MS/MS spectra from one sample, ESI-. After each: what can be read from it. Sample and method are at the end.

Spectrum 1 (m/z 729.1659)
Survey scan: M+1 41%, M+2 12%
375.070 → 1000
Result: The ion is C32H34NaO18-. Another ion of the same compound would help confirm this. Confidence 0.98. Observed at 90 s. Collision energy 30.

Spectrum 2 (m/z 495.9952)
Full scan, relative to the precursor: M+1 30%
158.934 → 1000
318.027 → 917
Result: Reads as inorganic or metal-containing ion. This scan alone may not settle the call. Confidence 0.78. Observed at 84 s. Collision energy 30.

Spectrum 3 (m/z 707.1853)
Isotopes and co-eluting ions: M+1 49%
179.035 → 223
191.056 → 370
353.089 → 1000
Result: The ion is C32H35O18-. Confidence 1.00. Observed at 80 s. Collision energy 30.

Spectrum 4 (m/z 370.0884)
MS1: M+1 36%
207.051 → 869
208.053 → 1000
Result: C16H17O10-; most likely C16H18O10 as [M-H]-. No structure assigned. What was isolated is the M+1 isotope of that ion. Confidence 0.91. Observed at 92 s. Collision energy 30.

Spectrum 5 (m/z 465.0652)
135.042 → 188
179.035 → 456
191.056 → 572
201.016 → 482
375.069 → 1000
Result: Best ion formula, uncertain: C18H16F3O11-. Another ion of the same compound would help confirm this. Confidence 0.81. Observed at 87 s. Collision energy 30.

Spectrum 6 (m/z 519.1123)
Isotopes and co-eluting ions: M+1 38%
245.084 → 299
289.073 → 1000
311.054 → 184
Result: The ion is C22H24NaO13-. Another ion of the same compound would help confirm this. Observed at 94 s. Collision energy 30.

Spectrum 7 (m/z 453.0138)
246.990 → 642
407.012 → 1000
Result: Reads as inorganic or metal-containing ion. This scan alone may not settle the call. Confidence 0.78. Observed at 89 s. Collision energy 30.

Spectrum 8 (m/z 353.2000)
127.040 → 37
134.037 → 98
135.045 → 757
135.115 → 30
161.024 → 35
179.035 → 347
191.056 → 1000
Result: Candidate ion formulas, none certain: C16H33O6S- 0.18. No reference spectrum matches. The spectrum may be mixed. Observed at 81 s. Collision energy 30.

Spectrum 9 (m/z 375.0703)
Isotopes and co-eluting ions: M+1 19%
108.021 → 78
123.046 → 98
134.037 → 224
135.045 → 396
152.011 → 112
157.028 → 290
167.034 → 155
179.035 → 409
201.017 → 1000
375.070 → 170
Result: [M+Na-2H]- of C16H18O9, probably Chlorogenic Acid, O=C(C=Cc1ccc(O)c(O)c1)OC1CC(O)(C(=O)O)CC(O)C1O. Class: Cinnamic acids and derivatives. Another ion of the same compound would help confirm this. Confidence 0.80. Observed at 87 s. Collision energy 30.

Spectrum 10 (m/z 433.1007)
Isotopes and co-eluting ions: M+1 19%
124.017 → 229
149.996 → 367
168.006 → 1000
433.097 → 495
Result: Best ion formula, uncertain: C17H21O13-. Confidence 0.67. Observed at 83 s. Collision energy 30.

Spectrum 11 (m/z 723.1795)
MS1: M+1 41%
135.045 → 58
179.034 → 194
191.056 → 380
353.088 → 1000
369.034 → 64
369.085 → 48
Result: Best ion formula, uncertain: C32H35O19-. Class: Organooxygen compounds. Confidence 0.64. Observed at 92 s. Collision energy 30.

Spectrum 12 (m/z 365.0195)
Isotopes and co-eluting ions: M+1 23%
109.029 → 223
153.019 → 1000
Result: C12H13O11S-; most likely C12H14O11S as [M-H]-. No structure assigned. This scan alone may not settle the call. Confidence 0.92. Observed at 78 s. Collision energy 30.

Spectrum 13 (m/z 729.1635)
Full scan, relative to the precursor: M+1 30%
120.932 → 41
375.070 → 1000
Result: Best ion formula, uncertain: C32H34NaO18-. Another ion of the same compound would help confirm this. Confidence 0.78. Observed at 80 s. Collision energy 30.

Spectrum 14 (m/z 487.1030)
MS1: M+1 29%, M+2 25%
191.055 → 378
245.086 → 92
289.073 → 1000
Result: Tentatively Catechin 7-O-glucopyranoside, OCC1OC(Oc2cc(O)c3c(c2)OC(c2ccc(O)c(O)c2)C(O)C3)C(O)C(O)C1O or a related isomer (C21H24O11, [M+Cl]-). Class: Flavonoids. Another ion of the same compound would help confirm this. Confidence 0.52. Observed at 89 s. Collision energy 30.

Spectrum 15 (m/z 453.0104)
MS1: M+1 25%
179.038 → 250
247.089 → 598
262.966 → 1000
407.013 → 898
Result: Reads as inorganic or metal-containing ion. This scan alone may not settle the call. Confidence 0.78. Observed at 84 s. Collision energy 30.

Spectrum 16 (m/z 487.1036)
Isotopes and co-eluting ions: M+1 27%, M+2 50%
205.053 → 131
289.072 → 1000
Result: Best ion formula, uncertain: C21H24ClO11-. Another ion of the same compound would help confirm this. Confidence 0.52. Observed at 79 s. Collision energy 30.

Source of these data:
Sample origin: Ipomoea batatas
Mass spectrometer: Shimadzu LCMS-9030
Strain: Bellevue
Extract: 80% methanol
Material: leaves
Method: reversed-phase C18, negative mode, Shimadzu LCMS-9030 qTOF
Run details: sample source: leaves Biological Replication
Study: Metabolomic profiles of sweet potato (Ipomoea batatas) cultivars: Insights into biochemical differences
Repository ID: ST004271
